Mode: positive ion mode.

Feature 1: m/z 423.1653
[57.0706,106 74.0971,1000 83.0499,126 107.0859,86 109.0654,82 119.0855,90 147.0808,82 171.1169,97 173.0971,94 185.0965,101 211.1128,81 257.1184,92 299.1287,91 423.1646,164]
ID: Best ion formula, uncertain: C21H27O9+. A better scan would help confirm this. Much of the strong signal is not assigned to this ion. Elutes at 5.5 min.

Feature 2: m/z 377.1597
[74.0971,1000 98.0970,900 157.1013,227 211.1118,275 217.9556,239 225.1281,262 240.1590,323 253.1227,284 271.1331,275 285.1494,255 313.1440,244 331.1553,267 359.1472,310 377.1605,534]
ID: Ion C20H25O7+, likely [M+H]+ of C20H24O7; structure open. Elutes at 5.6 min.
Peak assignments: 377.1605 C20H25O7+ precursor; 331.1553 C19H23O5+ loss of CH2O2; 313.1440 C19H21O4+ loss of CH2O2 + H2O; 285.1494 C18H21O3+ loss of C2H4O4; 271.1331 C17H19O3+; 253.1227 C17H17O2+; 225.1281 C16H17O+; 211.1118 C15H15O+; 157.1013 C12H13+

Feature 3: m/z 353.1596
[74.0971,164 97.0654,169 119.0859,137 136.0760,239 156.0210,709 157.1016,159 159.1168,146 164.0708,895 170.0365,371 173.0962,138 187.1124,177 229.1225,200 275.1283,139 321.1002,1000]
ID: Best ion formula, uncertain: C18H25O7+. Elutes at 5.6 min.
Chance of each structure for C18H24O7 [M+H]+: CC(=O)OC1CC(OC(C)=O)C2(C)CC3=C(O)C(=O)OC3CC(C)C12: 0.19; C=C1C(=O)OC2CC(C)C3C(OC(C)=O)CC(O)C3(OC(C)=O)CC12: 0.04; not listed: 0.77
Peak assignments: 275.1283 C16H19O4+ loss of C2H6O3; 229.1225 C15H17O2+; 187.1124 C13H15O+; 173.0962 C12H13O+; 170.0365 C11H6O2+•; 159.1168 C12H15+; 157.1016 C12H13+; 119.0859 C9H11+; 97.0654 C6H9O+

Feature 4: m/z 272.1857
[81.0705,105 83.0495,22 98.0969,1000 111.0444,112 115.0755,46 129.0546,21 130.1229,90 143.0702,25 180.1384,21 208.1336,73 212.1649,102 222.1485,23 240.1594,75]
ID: Ion C14H26NO4+, likely [M+H]+ of C14H25NO4; structure open. Class: Fatty Acyls. Elutes at 5.6 min.
Peak assignments: 240.1594 C13H22NO3+ loss of CH4O; 212.1649 C12H22NO2+ loss of C2H4O2; 208.1336 C12H18NO2+ loss of C2H8O2; 130.1229 C7H16NO+; 115.0755 C6H11O2+; 111.0444 C6H7O2+; 98.0969 C6H12N+; 81.0705 C6H9+

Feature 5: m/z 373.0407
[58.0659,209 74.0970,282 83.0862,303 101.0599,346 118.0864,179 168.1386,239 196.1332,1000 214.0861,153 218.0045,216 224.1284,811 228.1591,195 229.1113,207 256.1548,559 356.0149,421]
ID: Losses from the precursor: NH3 to 356.0149. Fragments with one fitting formula: 168.1386 C10H18NO+, 118.0864 C5H12NO2+, 101.0599 C5H9O2+, 83.0862 C6H11+, 74.0970 C4H12N+. Elutes at 5.7 min.

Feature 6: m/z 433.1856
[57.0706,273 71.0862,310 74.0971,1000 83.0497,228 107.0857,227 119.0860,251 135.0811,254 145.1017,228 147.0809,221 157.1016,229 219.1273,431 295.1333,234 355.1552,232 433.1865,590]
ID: Best ion formula, uncertain: C23H29O8+. Elutes at 5.7 min.
Peak assignments: 433.1865 C23H29O8+ precursor; 355.1552 C21H23O5+ loss of C2H6O3; 295.1333 C19H19O3+; 157.1016 C12H13+; 147.0809 C10H11O+; 145.1017 C11H13+; 135.0811 C9H11O+; 119.0860 C9H11+; 107.0857 C8H11+; 83.0497 C5H7O+; 71.0862 C5H11+; 57.0706 C4H9+

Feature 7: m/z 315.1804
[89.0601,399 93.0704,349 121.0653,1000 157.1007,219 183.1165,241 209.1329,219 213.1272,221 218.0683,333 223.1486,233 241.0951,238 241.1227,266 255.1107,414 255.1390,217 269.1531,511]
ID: Best ion formula, uncertain: C16H27O6+. Elutes at 5.7 min.
Peak assignments: 213.1272 C15H17O+; 183.1165 C14H15+; 157.1007 C12H13+; 121.0653 C8H9O+; 93.0704 C7H9+; 89.0601 C4H9O2+

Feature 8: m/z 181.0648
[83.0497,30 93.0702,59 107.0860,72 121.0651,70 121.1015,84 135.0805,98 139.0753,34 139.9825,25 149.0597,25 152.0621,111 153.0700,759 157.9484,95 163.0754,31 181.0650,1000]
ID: Best ion formula, uncertain: C13H9O+. A better scan would help confirm this. Elutes at 5.7 min.
Chance of each structure: Fluorenone, O=C1c2ccccc2-c2ccccc21 as [M+H]+: 0.16; 4-phenylbenzoic-acid, O=C(O)c1ccc(-c2ccccc2)cc1 as [M+H-H2O]+: 0.03; not listed: 0.81
Peak assignments: 181.0650 C13H9O+ precursor; 153.0700 C12H9+ loss of CO; 152.0621 C12H8+•

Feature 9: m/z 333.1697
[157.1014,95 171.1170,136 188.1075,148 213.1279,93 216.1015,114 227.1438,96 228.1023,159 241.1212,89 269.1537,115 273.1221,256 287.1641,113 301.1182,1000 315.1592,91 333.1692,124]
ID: Composition C19H25O5+; not identified further. Much of the strong signal is not assigned to this ion. Elutes at 5.7 min.

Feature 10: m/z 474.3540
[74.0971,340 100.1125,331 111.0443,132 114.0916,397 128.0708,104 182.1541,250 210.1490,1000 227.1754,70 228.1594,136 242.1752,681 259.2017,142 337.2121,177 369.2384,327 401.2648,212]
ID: Best ion formula, uncertain: C24H48N3O6+. A better scan would help confirm this. Elutes at 5.7 min.
Peak assignments: 401.2648 C20H37N2O6+ loss of C4H11N; 259.2017 C13H27N2O3+; 242.1752 C13H24NO3+; 228.1594 C12H22NO3+; 227.1754 C12H23N2O2+; 210.1490 C12H20NO2+; 182.1541 C11H20NO+; 128.0708 C6H10NO2+; 114.0916 C6H12NO+; 111.0443 C6H7O2+; 100.1125 C6H14N+; 74.0971 C4H12N+

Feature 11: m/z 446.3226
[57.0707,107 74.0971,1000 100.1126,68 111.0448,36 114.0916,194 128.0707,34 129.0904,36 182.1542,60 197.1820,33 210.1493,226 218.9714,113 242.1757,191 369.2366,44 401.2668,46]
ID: Ion C22H44N3O6+, likely [M+NH4]+ of C22H40N2O6; structure open. A better scan would help confirm this. Elutes at 5.7 min.
Peak assignments: 401.2668 C20H37N2O6+ loss of C2H7N; 242.1757 C13H24NO3+; 210.1493 C12H20NO2+; 182.1542 C11H20NO+; 114.0916 C6H12NO+; 100.1126 C6H14N+; 74.0971 C4H12N+; 57.0707 C4H9+

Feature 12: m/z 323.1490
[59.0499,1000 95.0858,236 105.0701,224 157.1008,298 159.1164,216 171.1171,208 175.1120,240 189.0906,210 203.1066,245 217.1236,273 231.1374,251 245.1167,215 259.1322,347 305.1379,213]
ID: Ion C17H23O6+, likely [M+H]+ of C17H22O6; structure open. Elutes at 5.7 min.
Peak assignments: 217.1236 C14H17O2+; 203.1066 C13H15O2+; 175.1120 C12H15O+; 171.1171 C13H15+; 159.1164 C12H15+; 157.1008 C12H13+; 105.0701 C8H9+; 95.0858 C7H11+; 59.0499 C3H7O+

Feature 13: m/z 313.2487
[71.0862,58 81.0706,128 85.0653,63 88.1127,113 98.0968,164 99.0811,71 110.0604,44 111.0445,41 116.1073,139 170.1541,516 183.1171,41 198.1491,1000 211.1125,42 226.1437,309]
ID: Ion C17H33N2O3+, likely [M+H]+ of C17H32N2O3; structure open. Elutes at 5.7 min.
Chance of each structure for C17H32N2O3 [M+H]+: CCCCCNC(=O)CCCCC(=O)NCCCCCC=O (in silico): 0.11; not listed: 0.89
Peak assignments: 226.1437 C12H20NO3+ loss of C5H13N; 198.1491 C11H20NO2+; 170.1541 C10H20NO+; 116.1073 C6H14NO+; 111.0445 C6H7O2+; 110.0604 C6H8NO+; 99.0811 C6H11O+; 98.0968 C6H12N+; 88.1127 C5H14N+; 85.0653 C5H9O+; 81.0706 C6H9+; 71.0862 C5H11+

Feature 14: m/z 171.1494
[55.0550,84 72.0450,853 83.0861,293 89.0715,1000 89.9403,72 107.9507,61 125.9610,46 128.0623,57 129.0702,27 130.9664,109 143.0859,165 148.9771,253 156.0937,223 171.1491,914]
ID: Tentatively 3-Cyclohexyl-1,1-dimethylurea, CN(C)C(=O)NC1CCCCC1 (C9H18N2O, [M+H]+). Elutes at 5.8 min.
Chance of each structure for C9H18N2O [M+H]+: 3-Cyclohexyl-1,1-dimethylurea, CN(C)C(=O)NC1CCCCC1: 0.55; not listed: 0.45
Peak assignments: 171.1491 C9H19N2O+ precursor; 89.0715 C3H9N2O+ loss of C6H10; 83.0861 C6H11+ loss of C3H8N2O; 72.0450 C3H6NO+ loss of C6H13N; 55.0550 C4H7+

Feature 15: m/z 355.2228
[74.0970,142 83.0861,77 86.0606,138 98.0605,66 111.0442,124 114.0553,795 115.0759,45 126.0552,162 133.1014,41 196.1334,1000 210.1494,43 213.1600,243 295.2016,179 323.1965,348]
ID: Ion C18H31N2O5+, likely [M+H]+ of C18H30N2O5; structure open. Elutes at 5.8 min.
Peak assignments: 295.2016 C16H27N2O3+ loss of C2H4O2; 213.1600 C11H21N2O2+; 210.1494 C12H20NO2+; 196.1334 C11H18NO2+; 133.1014 C10H13+; 126.0552 C6H8NO2+; 115.0759 C6H11O2+; 114.0553 C5H8NO2+; 111.0442 C6H7O2+; 98.0605 C5H8NO+; 86.0606 C4H8NO+; 83.0861 C6H11+; 74.0970 C4H12N+

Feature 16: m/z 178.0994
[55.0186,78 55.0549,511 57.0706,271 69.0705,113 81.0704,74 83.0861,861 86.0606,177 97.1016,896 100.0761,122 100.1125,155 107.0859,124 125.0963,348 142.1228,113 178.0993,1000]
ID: Ion C8H17ClNO+, likely [M+H]+ of C8H16ClNO; structure open. Elutes at 5.8 min.
Chance of each structure for C8H16ClNO [M+H]+: 8-chlorooctanamide, NC(=O)CCCCCCCCl: 0.34; 3-chlorooctanamide, CCCCCC(Cl)CC(N)=O: 0.06; not listed: 0.60
Peak assignments: 178.0993 C8H17ClNO+ precursor; 142.1228 C8H16NO+ loss of HCl; 100.1125 C6H14N+ loss of C2H3ClO; 100.0761 C5H10NO+ loss of C3H7Cl; 97.1016 C7H13+ loss of CH4ClNO; 86.0606 C4H8NO+ loss of C4H9Cl; 83.0861 C6H11+ loss of C2H6ClNO; 81.0704 C6H9+ loss of C2H8ClNO; 69.0705 C5H9+; 57.0706 C4H9+; 55.0549 C4H7+; 55.0186 C3H3O+

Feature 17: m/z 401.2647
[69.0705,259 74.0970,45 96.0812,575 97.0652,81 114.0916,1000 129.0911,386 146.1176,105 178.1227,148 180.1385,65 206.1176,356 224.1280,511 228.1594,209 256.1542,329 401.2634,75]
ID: Tentatively COC(=O)CCCCCNC(=O)CCCCC(=O)NCCCCCC(=O)OC (C20H36N2O6, [M+H]+). Elutes at 5.9 min.
Chance of each structure for C20H36N2O6 [M+H]+: COC(=O)CCCCCNC(=O)CCCCC(=O)NCCCCCC(=O)OC: 0.63; not listed: 0.37
Peak assignments: 401.2634 C20H37N2O6+ precursor; 256.1542 C13H22NO4+; 228.1594 C12H22NO3+; 224.1280 C12H18NO3+; 206.1176 C12H16NO2+; 180.1385 C11H18NO+; 178.1227 C11H16NO+; 146.1176 C7H16NO2+; 129.0911 C7H13O2+; 114.0916 C6H12NO+; 97.0652 C6H9O+; 96.0812 C6H10N+; 74.0970 C4H12N+; 69.0705 C5H9+

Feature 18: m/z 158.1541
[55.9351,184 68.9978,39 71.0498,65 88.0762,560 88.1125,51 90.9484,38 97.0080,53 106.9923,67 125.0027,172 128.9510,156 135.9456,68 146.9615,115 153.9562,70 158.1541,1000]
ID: Ion C9H20NO+, likely [M+H]+ of C9H19NO; structure open. Elutes at 6.0 min.

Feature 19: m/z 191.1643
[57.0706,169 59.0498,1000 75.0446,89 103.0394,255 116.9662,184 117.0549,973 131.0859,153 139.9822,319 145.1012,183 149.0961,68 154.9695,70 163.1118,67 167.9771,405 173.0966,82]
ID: Ion C10H23O3+, likely [M+H]+ of C10H22O3; structure open. Much of the strong signal is not assigned to this ion. Elutes at 6.0 min.

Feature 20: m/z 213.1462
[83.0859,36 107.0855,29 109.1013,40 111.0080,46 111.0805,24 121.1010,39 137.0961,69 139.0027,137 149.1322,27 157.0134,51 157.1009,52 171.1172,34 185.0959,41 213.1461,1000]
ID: Composition C10H22NaO3+; not identified further. Another ion of the same compound would help confirm this. Elutes at 6.0 min.

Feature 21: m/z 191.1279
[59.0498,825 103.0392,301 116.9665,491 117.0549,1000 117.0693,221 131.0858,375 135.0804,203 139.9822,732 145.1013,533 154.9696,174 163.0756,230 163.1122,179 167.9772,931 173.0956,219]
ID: Ion C9H19O4+, likely [M+H]+ of C9H18O4; structure open. Elutes at 6.0 min.

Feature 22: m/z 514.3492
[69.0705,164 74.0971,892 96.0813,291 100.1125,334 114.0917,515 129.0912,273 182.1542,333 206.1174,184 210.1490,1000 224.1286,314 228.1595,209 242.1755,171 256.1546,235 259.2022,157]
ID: Tentatively COC(=O)CCCCCNC(=O)CCCCCNC(=O)CCCCCNC(=O)CCCCC(=O)OC or a related isomer (C26H47N3O7, [M+H]+). Elutes at 6.1 min.
Chance of each structure for C26H47N3O7 [M+H]+: COC(=O)CCCCCNC(=O)CCCCCNC(=O)CCCCCNC(=O)CCCCC(=O)OC: 0.35; not listed: 0.65
Peak assignments: 259.2022 C13H27N2O3+; 256.1546 C13H22NO4+; 242.1755 C13H24NO3+; 228.1595 C12H22NO3+; 224.1286 C12H18NO3+; 210.1490 C12H20NO2+; 206.1174 C12H16NO2+; 182.1542 C11H20NO+; 129.0912 C7H13O2+; 114.0917 C6H12NO+; 100.1125 C6H14N+; 96.0813 C6H10N+; 74.0971 C4H12N+; 69.0705 C5H9+

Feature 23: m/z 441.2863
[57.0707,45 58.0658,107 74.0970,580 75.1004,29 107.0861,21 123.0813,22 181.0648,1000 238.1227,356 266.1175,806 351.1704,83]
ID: Fragments with one fitting formula: 74.0970 C4H12N+, 58.0658 C3H8N+. Ranked ion formulas (unconfirmed): C25H37N4O3+ (score 0.37, explains 89%). Elutes at 6.1 min.

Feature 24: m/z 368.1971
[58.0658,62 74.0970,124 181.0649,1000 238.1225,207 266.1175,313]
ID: Best ion formula, uncertain: C21H26N3O3+. Elutes at 6.1 min.
Peak assignments: 266.1175 C17H16NO2+; 238.1225 C16H16NO+; 181.0649 C13H9O+; 74.0970 C4H12N+; 58.0658 C3H8N+

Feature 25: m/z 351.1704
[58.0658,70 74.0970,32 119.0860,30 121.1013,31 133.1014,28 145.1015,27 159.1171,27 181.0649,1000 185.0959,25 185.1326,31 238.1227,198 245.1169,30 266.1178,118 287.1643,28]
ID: Best ion formula, uncertain: C21H23N2O3+. Elutes at 6.1 min.
Peak assignments: 266.1178 C17H16NO2+ loss of C4H7NO; 238.1227 C16H16NO+; 181.0649 C13H9O+; 58.0658 C3H8N+

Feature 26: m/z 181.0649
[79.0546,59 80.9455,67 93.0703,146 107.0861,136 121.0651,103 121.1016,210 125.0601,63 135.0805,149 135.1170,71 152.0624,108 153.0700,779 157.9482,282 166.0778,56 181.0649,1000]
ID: Best ion formula, uncertain: C13H9O+. Elutes at 6.1 min.

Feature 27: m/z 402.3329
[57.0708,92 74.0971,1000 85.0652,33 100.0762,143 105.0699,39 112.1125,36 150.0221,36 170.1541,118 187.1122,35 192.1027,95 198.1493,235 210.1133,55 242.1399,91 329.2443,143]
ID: Fragments with one fitting formula: 170.1541 C10H20NO+, 100.0762 C5H10NO+, 74.0971 C4H12N+. Ranked ion formulas (unconfirmed): C21H44N3O4+ (score 0.16, explains 88%). Elutes at 6.1 min.

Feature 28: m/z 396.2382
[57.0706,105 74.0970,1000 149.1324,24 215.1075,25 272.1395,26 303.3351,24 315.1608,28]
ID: Best ion formula, uncertain: C21H34NO6+. A better scan would help confirm this. Elutes at 6.1 min.
Peak assignments: 74.0970 C4H12N+; 57.0706 C4H9+

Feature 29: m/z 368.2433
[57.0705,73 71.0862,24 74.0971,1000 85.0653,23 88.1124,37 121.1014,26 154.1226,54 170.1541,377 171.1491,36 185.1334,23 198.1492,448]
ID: Best ion formula, uncertain: C20H34NO5+. Elutes at 6.2 min.
Peak assignments: 198.1492 C11H20NO2+; 170.1541 C10H20NO+; 154.1226 C9H16NO+; 74.0971 C4H12N+; 57.0705 C4H9+

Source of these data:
Source given for the study: environmental samples
MS platform: Q Exactive HF
Preparation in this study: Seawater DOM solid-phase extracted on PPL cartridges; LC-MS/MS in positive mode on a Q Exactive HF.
Extract: PPL solid-phase extraction
Method: LC-MS/MS positive mode, Q Exactive HF
Setting: incubation experiment E2
Material: seawater dissolved organic matter
Project: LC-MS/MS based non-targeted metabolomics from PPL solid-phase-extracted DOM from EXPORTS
Tags: DOM, LC-MS/MS
